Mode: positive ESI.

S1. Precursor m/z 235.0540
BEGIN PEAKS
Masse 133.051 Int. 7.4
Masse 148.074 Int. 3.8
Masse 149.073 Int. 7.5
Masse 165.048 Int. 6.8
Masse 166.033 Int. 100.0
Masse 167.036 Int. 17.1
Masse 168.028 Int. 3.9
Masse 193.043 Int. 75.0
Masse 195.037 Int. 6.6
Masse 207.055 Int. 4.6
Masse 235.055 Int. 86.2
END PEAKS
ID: Losses from the precursor: C2H2O to 193.043. Ion formula probably C11H11N2O2S+. The call may need more than this one scan. It comes off at 3.1 min.

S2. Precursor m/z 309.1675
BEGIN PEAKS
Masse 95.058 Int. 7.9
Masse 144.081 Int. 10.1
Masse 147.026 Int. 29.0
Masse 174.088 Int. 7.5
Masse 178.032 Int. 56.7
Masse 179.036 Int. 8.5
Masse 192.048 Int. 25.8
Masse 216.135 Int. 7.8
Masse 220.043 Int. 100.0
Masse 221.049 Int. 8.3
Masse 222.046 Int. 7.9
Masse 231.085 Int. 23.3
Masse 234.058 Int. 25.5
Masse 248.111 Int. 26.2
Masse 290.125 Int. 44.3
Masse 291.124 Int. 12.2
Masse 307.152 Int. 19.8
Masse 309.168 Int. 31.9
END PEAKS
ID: No formula scored well. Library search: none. It comes off at 4.1 min.

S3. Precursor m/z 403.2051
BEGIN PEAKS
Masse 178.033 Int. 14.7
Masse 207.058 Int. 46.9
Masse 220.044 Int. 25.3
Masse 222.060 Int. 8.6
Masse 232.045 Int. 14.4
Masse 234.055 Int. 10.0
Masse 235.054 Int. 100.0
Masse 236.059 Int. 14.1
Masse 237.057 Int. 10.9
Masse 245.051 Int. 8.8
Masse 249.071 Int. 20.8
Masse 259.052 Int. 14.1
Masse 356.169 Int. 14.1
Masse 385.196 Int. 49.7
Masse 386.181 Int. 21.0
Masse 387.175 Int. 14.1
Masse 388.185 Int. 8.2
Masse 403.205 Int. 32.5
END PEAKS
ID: Ranked ion formulas (unconfirmed): C22H31N2O3S+ 0.63. The first would be C22H30N2O3S as [M+H]+. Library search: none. It comes off at 5.2 min.

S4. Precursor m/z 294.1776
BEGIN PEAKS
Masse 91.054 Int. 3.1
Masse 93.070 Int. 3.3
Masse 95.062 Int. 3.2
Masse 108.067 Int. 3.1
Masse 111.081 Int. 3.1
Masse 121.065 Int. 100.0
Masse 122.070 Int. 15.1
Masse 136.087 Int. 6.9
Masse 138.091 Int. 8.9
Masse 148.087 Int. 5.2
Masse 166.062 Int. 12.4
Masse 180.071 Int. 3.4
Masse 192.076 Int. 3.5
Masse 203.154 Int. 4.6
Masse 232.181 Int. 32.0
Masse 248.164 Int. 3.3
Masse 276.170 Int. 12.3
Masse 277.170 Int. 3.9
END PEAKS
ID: Low-mass fragments fit 138.091 C8H12NO+. No formula scored well. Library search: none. It comes off at 4.2 min.

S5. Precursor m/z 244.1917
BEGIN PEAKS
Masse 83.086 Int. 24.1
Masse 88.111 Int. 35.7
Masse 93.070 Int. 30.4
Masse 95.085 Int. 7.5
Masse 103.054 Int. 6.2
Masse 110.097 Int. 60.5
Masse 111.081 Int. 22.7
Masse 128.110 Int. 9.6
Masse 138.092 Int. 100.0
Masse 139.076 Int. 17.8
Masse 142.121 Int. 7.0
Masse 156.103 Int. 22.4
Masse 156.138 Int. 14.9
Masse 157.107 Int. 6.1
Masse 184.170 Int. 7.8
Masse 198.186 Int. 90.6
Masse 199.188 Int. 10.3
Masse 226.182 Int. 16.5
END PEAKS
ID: Losses from the precursor: CH2O2 to 198.186. Composition C13H26NO3+; not identified further. Estimated probability 0.90. It comes off at 5.0 min.

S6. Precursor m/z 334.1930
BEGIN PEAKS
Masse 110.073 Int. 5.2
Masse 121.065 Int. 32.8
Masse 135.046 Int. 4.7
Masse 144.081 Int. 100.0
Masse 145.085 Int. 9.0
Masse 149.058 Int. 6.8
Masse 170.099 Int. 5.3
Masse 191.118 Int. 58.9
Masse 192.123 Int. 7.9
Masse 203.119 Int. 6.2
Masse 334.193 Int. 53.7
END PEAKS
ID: Ion formula probably C21H24N3O+. Estimated probability 0.86. It comes off at 4.6 min.

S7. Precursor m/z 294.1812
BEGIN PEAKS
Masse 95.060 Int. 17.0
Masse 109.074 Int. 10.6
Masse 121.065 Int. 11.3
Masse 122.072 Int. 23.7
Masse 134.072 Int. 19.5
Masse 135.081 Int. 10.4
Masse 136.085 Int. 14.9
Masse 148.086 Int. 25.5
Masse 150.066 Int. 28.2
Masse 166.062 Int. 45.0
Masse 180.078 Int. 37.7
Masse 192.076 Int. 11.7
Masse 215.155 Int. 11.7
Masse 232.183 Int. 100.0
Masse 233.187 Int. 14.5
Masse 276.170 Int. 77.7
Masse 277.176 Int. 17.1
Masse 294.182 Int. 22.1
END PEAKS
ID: Losses from the precursor: H2O to 276.170. Ion formula probably C15H24N3O3+. It comes off at 4.2 min.

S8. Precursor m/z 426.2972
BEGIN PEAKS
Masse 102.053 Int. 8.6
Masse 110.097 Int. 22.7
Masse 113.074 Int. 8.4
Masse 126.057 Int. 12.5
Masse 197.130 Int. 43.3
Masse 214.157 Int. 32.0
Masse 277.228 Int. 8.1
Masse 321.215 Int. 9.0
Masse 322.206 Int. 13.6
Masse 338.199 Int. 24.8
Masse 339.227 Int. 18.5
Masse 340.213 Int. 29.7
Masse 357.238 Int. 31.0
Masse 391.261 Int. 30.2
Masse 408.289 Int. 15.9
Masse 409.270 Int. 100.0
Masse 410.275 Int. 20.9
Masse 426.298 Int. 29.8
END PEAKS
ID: Losses from the precursor: NH3 to 409.270, H2O + NH3 to 391.261. Ion formula probably C22H40N3O5+. Estimated probability 0.80. It comes off at 3.9 min.

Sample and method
MS platform: maXis
Preparation in this study: Fatty acids chemically coupled to amines; crude mixtures analysed by LC-MS/MS on a Bruker maXis Q-ToF in positive mode, Kinetex polar C18 column, water/acetonitrile with 0.1% formic acid gradient.
Material: synthetic N-acyl amide mixture from C20:3 fatty acid
Run type: standard
Method: LC-MS/MS positive mode, maXis Q-ToF
Project: Synthetic mixtures of acyl amides
MassIVE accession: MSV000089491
